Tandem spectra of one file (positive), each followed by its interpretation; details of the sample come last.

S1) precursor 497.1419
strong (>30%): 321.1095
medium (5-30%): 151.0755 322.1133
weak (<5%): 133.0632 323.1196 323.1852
Ion formula probably C24H26NaO10+. A better scan would help confirm this. tR 3.8 min.

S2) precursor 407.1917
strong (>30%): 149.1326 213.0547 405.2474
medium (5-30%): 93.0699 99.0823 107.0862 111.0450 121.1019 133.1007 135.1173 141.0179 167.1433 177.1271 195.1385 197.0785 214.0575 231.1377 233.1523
C18H31O10+; most likely C18H30O10 as [M+H]+. No structure assigned. A better scan would help confirm this. tR 3.6 min.

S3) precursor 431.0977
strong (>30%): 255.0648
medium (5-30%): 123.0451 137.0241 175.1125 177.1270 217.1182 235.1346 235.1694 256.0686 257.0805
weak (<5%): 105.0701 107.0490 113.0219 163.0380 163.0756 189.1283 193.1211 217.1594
C21H19O10+; most likely C21H18O10 as [M+H]+. No structure assigned. tR 3.3 min.
Possible structures for C21H18O10 [M+H]+ (probability): Daidzein 4'-O-glucuronide, O=C(O)C1OC(Oc2ccc(-c3coc4cc(O)ccc4c3=O)cc2)C(O)C(O)C1O, p=11% | other, p=89%

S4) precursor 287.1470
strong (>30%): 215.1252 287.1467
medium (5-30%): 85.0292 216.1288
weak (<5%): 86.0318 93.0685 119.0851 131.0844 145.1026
C12H24NaO6+; most likely C12H24O6 as [M+Na]+. No structure assigned. Class: Carboxylic acids and derivatives. A better scan would help confirm this. tR 3.4 min.
Possible structures for C12H24O6 [M+Na]+ (probability): 3-[2-[2-(2-propoxyethoxy)ethoxy]ethoxy]propanoic acid, CCCOCCOCCOCCOCCC(=O)O, p=24% | CC(O)COC(C)COC(C)COC(C)C(=O)O (in silico), p=5% | other, p=71%

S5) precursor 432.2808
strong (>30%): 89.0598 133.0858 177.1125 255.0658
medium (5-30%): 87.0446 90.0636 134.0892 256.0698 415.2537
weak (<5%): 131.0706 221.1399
Likely Nonaethylene glycol, OCCOCCOCCOCCOCCOCCOCCOCCOCCO (C18H38O10, [M+NH4]+). Class: Organooxygen compounds. tR 3.0 min.
Possible structures for C18H38O10 [M+NH4]+ (probability): Nonaethylene glycol, OCCOCCOCCOCCOCCOCCOCCOCCOCCO, p=85% | other, p=15%

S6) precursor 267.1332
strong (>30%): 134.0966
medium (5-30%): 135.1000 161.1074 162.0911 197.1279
C13H19N2O4+; most likely C13H18N2O4 as [M+H]+. No structure assigned. A better scan would help confirm this. tR 3.3 min.
Possible structures for C13H18N2O4 [M+H]+ (probability): CC(=O)NC(CCCCn1cccc1C=O)C(=O)O (in silico), p=14% | other, p=86%

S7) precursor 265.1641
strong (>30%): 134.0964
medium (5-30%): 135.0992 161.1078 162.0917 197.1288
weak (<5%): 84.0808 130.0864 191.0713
The ion is C12H25O6+. Another ion of the same compound would help confirm this. Much of the strong signal is not assigned to this ion. tR 3.3 min.

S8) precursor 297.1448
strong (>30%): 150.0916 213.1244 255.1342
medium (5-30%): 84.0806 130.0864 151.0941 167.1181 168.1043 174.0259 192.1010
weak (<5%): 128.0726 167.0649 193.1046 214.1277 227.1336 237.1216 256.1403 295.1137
C14H21N2O5+; most likely C14H20N2O5 as [M+H]+. No structure assigned. Class: Carboxylic acids and derivatives. tR 3.0 min.

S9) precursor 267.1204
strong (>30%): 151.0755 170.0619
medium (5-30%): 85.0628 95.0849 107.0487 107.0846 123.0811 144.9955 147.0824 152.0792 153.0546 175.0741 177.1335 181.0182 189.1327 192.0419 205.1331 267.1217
Ion formula probably C14H19O5+. tR 3.7 min.

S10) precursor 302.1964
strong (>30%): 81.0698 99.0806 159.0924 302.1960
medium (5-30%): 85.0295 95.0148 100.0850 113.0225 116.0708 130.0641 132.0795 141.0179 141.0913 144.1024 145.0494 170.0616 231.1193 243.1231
Ion formula probably C15H28NO5+. A better scan would help confirm this. tR 2.8 min.

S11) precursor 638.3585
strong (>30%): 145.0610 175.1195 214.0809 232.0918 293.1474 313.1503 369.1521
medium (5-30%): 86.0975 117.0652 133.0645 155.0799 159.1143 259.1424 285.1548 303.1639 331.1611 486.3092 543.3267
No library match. No formula scored well. By mass alone: 145.0610 C5H9N2O3+. tR 3.6 min.

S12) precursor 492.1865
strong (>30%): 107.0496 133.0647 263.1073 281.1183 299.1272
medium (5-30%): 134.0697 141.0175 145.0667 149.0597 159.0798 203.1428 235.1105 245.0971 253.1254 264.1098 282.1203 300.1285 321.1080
[M+NH4]+ of C24H26O10; a weak lead is Enterolactone 3''-glucuronide, O=C1OCC(Cc2cccc(OC3OC(C(=O)O)C(O)C(O)C3O)c2)C1Cc1cccc(O)c1 or something close to it. Class: Lignan glycosides. tR 3.8 min.
Possible structures for C24H26O10 [M+NH4]+ (probability): Enterolactone 3''-glucuronide, O=C1OCC(Cc2cccc(OC3OC(C(=O)O)C(O)C(O)C3O)c2)C1Cc1cccc(O)c1, p=26% | Enterolactone 3'-glucuronide, O=C1OCC(Cc2cccc(O)c2)C1Cc1cccc(OC2OC(C(=O)O)C(O)C(O)C2O)c1, p=24% | other, p=50%

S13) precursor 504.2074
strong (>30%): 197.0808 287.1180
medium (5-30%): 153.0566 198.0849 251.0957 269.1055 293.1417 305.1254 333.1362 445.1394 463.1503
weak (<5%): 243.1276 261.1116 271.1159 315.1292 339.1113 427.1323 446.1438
Ion formula probably C22H34NO12+. tR 3.6 min.

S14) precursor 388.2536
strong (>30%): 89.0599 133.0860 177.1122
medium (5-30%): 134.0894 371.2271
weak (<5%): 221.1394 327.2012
Likely Octaethylene glycol, OCCOCCOCCOCCOCCOCCOCCOCCO (C16H34O9, [M+NH4]+). Class: Organooxygen compounds. tR 2.8 min.
Possible structures for C16H34O9 [M+NH4]+ (probability): Octaethylene glycol, OCCOCCOCCOCCOCCOCCOCCOCCO, p=89% | other, p=11%

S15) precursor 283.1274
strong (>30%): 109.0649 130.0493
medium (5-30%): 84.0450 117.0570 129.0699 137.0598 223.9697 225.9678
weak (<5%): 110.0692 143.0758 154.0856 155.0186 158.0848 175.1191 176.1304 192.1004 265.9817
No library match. No formula scored well. By mass alone: 129.0699 C10H9+, 109.0649 C7H9O+, 84.0450 C4H6NO+. tR 3.0 min.

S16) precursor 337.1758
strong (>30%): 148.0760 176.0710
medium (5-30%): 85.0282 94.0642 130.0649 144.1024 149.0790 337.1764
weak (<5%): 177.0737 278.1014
Ion formula probably C17H25N2O5+. tR 2.9 min.
Possible structures for C17H24N2O5 [M+H]+ (probability): C[N+](C)(C)CC(CC(=O)[O-])OC(=O)CCC(=O)Nc1ccccc1 (in silico), p=14% | other, p=86%

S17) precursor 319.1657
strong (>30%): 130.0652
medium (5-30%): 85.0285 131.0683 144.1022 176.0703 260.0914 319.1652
Tentatively C[N+](C)(C)CC(CC(=O)[O-])OC(=O)Cc1c[nH]c2ccccc12 (C17H22N2O4, [M+H]+). Class: Indoles and derivatives. tR 2.9 min.
Possible structures for C17H22N2O4 [M+H]+ (probability): C[N+](C)(C)CC(CC(=O)[O-])OC(=O)Cc1c[nH]c2ccccc12, p=64% | other, p=36%

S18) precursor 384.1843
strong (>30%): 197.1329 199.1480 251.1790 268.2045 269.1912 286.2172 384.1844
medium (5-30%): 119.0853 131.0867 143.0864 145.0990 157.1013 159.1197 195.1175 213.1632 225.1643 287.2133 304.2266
C19H30NO5S+; most likely C19H29NO5S as [M+H]+. No structure assigned. Class: Steroids and steroid derivatives. tR 2.7 min.

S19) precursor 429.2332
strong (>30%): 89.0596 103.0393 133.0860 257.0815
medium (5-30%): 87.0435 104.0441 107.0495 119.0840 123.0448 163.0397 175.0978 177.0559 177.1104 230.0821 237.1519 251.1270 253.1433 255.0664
Ion formula probably C18H37O11+. tR 3.0 min.

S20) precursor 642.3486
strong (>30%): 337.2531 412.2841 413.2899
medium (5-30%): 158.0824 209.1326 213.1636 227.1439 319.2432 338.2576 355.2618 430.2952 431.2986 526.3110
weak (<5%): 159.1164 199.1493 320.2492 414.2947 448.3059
[M+H]+ of C32H51NO12; a weak lead is CC(CCC(=O)NCC(=O)O)C1CCC2C3C(O)CC4CC(OC5OC(C(=O)O)C(O)C(O)C5O)CCC4(C)C3CC(O)C12C or something close to it. Class: Steroids and steroid derivatives. tR 3.8 min.
Possible structures for C32H51NO12 [M+H]+ (probability): CC(CCC(=O)NCC(=O)O)C1CCC2C3C(O)CC4CC(OC5OC(C(=O)O)C(O)C(O)C5O)CCC4(C)C3CC(O)C12C, p=41% | CC(CCC(=O)NCC(=O)O)C1CCC2C3C(O)CC4CC(O)CCC4(C)C3CC(OC3OC(C(=O)O)C(O)C(O)C3O)C12C (in silico), p=4% | CC(CCC(=O)NCC(=O)O)C1CCC2C3CCC4CC(OC5OC(C(=O)O)C(O)C(O)C5O)CC(O)C4(C)C3CC(O)C12C, p=4% | other, p=51%

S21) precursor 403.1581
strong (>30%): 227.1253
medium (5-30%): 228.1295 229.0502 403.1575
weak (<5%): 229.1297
Ion formula probably C16H28NaO10+. A better scan would help confirm this. tR 3.3 min.

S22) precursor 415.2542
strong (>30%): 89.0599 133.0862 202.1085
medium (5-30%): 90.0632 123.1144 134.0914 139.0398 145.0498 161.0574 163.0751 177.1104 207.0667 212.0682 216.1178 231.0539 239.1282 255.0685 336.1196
Likely Nonaethylene glycol, OCCOCCOCCOCCOCCOCCOCCOCCOCCO (C18H38O10, [M+H]+). Class: Organooxygen compounds. tR 3.0 min.
Possible structures for C18H38O10 [M+H]+ (probability): Nonaethylene glycol, OCCOCCOCCOCCOCCOCCOCCOCCOCCO, p=76% | other, p=24%

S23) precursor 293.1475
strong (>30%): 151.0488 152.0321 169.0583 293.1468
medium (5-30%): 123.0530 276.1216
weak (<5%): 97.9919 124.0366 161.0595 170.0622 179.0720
Tentatively the lipid FA 8:1 amide of glutamine (C13H22N2O4, [M+Na]+). tR 3.5 min.

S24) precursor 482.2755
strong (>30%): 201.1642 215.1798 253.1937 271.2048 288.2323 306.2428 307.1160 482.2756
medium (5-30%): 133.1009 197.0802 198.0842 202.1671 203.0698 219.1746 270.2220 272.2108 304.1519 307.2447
C25H40NO8+; most likely C25H39NO8 as [M+H]+. No structure assigned. Class: Steroids and steroid derivatives. tR 3.3 min.

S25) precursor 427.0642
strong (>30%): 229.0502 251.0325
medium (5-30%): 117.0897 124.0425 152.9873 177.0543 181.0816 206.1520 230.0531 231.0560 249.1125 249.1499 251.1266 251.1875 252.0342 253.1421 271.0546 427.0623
[M+Na]+ of C19H16O10; a weak lead is O=C(O)C1OC(Oc2ccc3c(=O)oc4cc(O)ccc4c3c2)C(O)C(O)C1O or something close to it. A better scan would help confirm this. tR 3.1 min.
Possible structures for C19H16O10 [M+Na]+ (probability): urolithin A 8-O-glucuronide, O=C(O)C1OC(Oc2ccc3c(c2)c(=O)oc2cc(O)ccc23)C(O)C(O)C1O, p=6% | O=C(O)C1OC(Oc2ccc3c(c2)oc(=O)c2cc(O)ccc23)C(O)C(O)C1O, p=5% | O=C(O)C1OC(Oc2ccc3c(c2)oc(=O)c2ccc(O)cc23)C(O)C(O)C1O, p=3% | O=C(O)C1OC(Oc2ccc3c(=O)oc4cc(O)ccc4c3c2)C(O)C(O)C1O, p=3% | other, p=83%

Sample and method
Species: Homo sapiens
Instrument: maXis
Study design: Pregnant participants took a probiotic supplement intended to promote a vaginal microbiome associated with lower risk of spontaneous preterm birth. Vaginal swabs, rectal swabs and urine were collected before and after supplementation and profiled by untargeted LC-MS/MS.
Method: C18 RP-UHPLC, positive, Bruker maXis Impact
Treatment: before probiotic supplement
Clinical group: pregnant
Material: urine
Data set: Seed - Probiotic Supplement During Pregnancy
